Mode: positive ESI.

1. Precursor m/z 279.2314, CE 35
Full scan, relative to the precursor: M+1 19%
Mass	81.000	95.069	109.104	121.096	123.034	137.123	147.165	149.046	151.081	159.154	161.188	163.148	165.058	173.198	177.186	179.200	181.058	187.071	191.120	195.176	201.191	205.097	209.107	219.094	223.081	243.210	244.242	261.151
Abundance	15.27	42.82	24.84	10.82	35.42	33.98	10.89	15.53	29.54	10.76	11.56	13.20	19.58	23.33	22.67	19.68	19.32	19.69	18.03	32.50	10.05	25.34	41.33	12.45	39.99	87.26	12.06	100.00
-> Tentative composition C18H31O2+. The call may need more than this one scan. Much of the strong signal is not assigned to this ion. Retention 2637 s.

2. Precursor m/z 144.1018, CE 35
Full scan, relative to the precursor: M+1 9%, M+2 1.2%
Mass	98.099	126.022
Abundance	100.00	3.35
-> Tentative composition C7H14NO2+. Retention 495 s.

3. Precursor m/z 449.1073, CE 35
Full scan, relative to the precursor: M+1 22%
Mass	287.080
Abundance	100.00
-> Tentative composition C21H21O11+. A better scan would help confirm this. Much of the strong signal is not assigned to this ion. Retention 1427 s.

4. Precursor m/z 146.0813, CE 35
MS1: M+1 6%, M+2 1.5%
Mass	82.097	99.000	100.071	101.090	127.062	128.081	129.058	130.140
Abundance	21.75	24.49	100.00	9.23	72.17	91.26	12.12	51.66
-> Tentative composition C6H12NO3+. A better scan would help confirm this. Much of the strong signal is not assigned to this ion. Retention 379 s.

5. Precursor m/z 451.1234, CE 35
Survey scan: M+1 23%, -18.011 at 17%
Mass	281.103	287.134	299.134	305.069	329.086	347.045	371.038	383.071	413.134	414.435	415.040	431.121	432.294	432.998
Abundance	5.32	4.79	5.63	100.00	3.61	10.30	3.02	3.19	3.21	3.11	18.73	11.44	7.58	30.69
ion	C14H17O6+	-	-	C15H13O7+	-	-	-	-	-	-	-	-	-	-
-> Tentative composition C21H23O11+. Retention 1398 s.

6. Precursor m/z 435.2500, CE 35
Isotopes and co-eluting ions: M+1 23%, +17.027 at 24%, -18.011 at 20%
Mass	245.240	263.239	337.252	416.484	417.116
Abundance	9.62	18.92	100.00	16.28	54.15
ion	-	C18H31O+	C17H38O4P+ (C4H2O3 lost)	-	-
-> Probably LPA 18:2, C21H39O7P, as [M+H]+. A better scan would help confirm this. Retention 2097 s.

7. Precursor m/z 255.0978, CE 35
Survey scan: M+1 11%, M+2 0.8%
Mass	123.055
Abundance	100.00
ion	C6H7N2O+
-> Tentative composition C11H15N2O5+. Retention 416 s.

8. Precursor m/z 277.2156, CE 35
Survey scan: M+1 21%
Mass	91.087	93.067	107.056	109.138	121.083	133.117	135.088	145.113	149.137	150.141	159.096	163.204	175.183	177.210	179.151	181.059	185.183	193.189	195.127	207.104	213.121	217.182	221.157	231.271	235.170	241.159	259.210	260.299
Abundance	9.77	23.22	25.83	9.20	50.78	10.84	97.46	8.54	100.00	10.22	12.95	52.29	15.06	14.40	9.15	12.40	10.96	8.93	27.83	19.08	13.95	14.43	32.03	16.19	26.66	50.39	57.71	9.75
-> Tentative composition C18H29O2+. The call may need more than this one scan. Much of the strong signal is not assigned to this ion. Retention 2527 s.

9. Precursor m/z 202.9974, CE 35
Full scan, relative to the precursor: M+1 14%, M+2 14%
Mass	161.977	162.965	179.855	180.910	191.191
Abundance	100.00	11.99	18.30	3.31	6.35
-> Likely inorganic or metal-containing ion. Retention 313 s.

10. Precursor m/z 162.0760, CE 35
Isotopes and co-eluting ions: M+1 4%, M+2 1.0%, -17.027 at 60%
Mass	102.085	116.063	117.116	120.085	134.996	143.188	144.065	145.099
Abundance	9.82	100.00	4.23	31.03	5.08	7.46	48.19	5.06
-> Tentative composition C6H12NO4+. Much of the strong signal is not assigned to this ion. Retention 601 s.

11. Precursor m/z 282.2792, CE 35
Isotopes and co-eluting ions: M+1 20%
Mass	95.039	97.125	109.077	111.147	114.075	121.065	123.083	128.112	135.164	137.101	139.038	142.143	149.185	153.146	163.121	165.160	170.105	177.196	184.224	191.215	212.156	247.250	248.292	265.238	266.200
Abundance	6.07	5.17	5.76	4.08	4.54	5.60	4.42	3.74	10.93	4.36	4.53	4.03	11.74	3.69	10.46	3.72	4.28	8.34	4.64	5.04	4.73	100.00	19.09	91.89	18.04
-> Tentative composition C18H36NO+. Much of the strong signal is not assigned to this ion. Retention 3369 s.

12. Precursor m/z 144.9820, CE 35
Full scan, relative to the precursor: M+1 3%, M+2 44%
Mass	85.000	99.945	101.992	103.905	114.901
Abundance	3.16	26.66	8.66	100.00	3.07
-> Likely inorganic or metal-containing ion. Retention 3414 s.

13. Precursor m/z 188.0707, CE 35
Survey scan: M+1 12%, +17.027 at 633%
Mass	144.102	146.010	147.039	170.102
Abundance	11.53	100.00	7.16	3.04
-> Tentative composition C11H10NO2+. Another ion of the same compound would help confirm this. Much of the strong signal is not assigned to this ion. Retention 1034 s.

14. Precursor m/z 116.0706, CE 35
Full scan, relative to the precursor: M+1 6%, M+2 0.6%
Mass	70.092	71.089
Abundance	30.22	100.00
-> Tentative composition C5H10NO2+. A better scan would help confirm this. Much of the strong signal is not assigned to this ion. Retention 394 s.

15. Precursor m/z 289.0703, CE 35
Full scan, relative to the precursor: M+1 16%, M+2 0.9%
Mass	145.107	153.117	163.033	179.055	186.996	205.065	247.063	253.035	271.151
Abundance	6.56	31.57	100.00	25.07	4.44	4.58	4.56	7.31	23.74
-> Tentative composition C15H13O6+. A better scan would help confirm this. Much of the strong signal is not assigned to this ion. Retention 1717 s.

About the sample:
Listed for the study as a whole: Jatropha curcas, blank sample
MS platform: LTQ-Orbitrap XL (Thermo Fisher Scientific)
This injection: isolate: KDRI2022_SE15_JC0001; organism: Jatropha curcas; dev stage: stage 1 (female flower-buds); tissue: fruit
Project: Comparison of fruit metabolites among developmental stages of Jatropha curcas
